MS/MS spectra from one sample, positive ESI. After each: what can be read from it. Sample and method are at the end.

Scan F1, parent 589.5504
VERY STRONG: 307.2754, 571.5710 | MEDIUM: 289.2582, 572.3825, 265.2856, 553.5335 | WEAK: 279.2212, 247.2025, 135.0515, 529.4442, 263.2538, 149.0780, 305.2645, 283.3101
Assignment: Ion formula C39H73O3+; adduct and structure open. A better scan would help confirm this. Much of the strong signal is not assigned to this ion. Observed at 3196 s.

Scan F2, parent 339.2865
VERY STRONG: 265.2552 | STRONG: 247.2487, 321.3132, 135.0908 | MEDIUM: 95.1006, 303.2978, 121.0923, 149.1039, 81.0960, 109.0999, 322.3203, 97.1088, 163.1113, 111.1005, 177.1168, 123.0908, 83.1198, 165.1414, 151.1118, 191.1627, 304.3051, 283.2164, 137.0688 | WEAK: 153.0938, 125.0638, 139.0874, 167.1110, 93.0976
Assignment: Best ion formula, uncertain: C21H39O3+. Much of the strong signal is not assigned to this ion. Observed at 3204 s.

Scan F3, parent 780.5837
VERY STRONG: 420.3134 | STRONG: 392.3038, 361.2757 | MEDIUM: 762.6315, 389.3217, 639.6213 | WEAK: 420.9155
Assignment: Ion C45H83NO7P+, likely [M+H]+ of C45H82NO7P; structure open. Class: Glycerophospholipids. A better scan would help confirm this. Observed at 3209 s.

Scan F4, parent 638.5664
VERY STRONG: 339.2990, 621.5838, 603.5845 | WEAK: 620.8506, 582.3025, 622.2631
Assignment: Reads as inorganic or metal-containing ion. Observed at 3212 s.

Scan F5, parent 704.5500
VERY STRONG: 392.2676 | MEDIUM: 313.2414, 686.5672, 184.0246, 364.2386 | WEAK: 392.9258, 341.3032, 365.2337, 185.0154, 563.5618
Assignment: Best ion formula, uncertain: C39H79NO7P+. A better scan would help confirm this. Observed at 3214 s.

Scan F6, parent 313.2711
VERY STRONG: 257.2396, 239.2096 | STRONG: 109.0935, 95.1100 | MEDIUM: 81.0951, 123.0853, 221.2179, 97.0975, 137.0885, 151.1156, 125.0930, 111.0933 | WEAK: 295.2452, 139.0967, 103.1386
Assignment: Best ion formula, uncertain: C19H37O3+. A better scan would help confirm this. Much of the strong signal is not assigned to this ion. Observed at 3215 s.

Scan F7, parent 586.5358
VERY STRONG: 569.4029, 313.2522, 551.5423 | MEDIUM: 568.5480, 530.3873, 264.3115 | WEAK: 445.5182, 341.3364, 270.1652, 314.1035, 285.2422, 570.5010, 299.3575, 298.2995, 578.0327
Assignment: Best ion formula, uncertain: C35H72NO5+. Much of the strong signal is not assigned to this ion. Observed at 3216 s.

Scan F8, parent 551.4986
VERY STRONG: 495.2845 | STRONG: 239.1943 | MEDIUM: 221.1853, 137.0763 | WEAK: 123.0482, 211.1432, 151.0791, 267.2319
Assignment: Ion formula C35H67O4+; adduct and structure open. A better scan would help confirm this. Observed at 3217 s.

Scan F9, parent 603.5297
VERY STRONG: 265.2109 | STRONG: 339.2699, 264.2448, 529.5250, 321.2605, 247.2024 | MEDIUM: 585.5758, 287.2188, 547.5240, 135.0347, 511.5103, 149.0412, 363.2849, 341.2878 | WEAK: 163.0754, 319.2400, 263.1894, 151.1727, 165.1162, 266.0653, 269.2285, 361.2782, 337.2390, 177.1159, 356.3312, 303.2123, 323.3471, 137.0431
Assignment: Best ion formula, uncertain: C39H71O4+. Observed at 3218 s.

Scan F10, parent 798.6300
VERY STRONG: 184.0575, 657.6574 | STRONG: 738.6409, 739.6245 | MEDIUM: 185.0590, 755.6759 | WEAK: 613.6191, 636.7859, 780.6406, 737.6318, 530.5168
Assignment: Best ion formula, uncertain: C46H89NO7P+. A better scan would help confirm this. Observed at 3231 s.

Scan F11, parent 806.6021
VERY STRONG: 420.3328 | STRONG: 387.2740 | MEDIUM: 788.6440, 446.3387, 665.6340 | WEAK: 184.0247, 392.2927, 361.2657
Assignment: Ion formula C47H85NO7P+; adduct and structure open. Class: Glycerophospholipids. A better scan would help confirm this. Observed at 3233 s.
Peak formulas, by exact mass: 387.2740 C24H37NO3+•

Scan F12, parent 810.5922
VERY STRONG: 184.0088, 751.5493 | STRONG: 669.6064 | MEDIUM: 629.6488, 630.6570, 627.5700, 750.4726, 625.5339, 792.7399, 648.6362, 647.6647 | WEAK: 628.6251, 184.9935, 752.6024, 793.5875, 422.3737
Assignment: Best ion formula, uncertain: C46H85NO8P+. A better scan would help confirm this. Observed at 3233 s.

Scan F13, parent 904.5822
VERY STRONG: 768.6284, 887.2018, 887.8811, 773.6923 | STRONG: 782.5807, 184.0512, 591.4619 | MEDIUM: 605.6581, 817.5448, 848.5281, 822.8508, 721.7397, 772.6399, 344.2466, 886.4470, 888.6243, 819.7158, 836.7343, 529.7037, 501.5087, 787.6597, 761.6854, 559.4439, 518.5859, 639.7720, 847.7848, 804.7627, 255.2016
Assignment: Best ion formula, uncertain: C47H87NO13P+. Observed at 3243 s.

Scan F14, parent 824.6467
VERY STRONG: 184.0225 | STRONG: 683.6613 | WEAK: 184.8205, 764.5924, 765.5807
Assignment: Best ion formula, uncertain: C48H91NO7P+. A better scan would help confirm this. Observed at 3247 s.

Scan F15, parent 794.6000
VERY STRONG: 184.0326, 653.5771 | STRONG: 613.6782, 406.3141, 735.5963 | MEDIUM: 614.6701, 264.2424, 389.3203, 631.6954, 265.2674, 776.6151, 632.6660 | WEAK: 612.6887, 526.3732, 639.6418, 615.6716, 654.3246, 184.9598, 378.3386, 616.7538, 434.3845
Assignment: Ion formula C46H85NO7P+; adduct and structure open. A better scan would help confirm this. Observed at 3252 s.

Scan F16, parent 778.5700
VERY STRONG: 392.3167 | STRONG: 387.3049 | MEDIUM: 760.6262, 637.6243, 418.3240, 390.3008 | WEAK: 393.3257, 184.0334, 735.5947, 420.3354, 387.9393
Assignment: Best ion formula, uncertain: C45H81NO7P+. Class: Glycerophospholipids. A better scan would help confirm this. Observed at 3254 s.

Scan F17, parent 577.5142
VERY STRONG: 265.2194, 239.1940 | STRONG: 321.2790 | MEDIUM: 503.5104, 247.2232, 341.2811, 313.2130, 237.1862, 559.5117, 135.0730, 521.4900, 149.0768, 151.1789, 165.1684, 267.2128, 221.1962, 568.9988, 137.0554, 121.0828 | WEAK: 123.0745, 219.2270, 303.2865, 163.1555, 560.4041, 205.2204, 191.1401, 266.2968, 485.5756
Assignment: Best ion formula, uncertain: C37H69O4+. A better scan would help confirm this. Observed at 3258 s.

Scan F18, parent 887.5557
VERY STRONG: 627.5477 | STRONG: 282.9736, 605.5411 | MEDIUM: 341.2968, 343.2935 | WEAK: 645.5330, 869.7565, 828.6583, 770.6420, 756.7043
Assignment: Ion formula C45H85NaO13P+; adduct and structure open. A better scan would help confirm this. Observed at 3272 s.

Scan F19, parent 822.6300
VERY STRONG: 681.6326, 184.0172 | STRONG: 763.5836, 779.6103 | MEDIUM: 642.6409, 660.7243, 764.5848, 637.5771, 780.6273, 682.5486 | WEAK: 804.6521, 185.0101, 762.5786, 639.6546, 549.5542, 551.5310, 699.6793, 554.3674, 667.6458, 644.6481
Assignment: Best ion formula, uncertain: C48H89NO7P+. A better scan would help confirm this. Observed at 3273 s.

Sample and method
Species: Homo sapiens
MS platform: LTQ Orbitrap Velos
Preparation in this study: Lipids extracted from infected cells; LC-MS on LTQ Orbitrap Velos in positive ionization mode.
Sample metadata: strain: 2B4; dose: MOI 5; treatment: mock infection; time: 24 h post-infection; method: lipidomics, positive ionization, LTQ Orbitrap Velos; material: cells
Title: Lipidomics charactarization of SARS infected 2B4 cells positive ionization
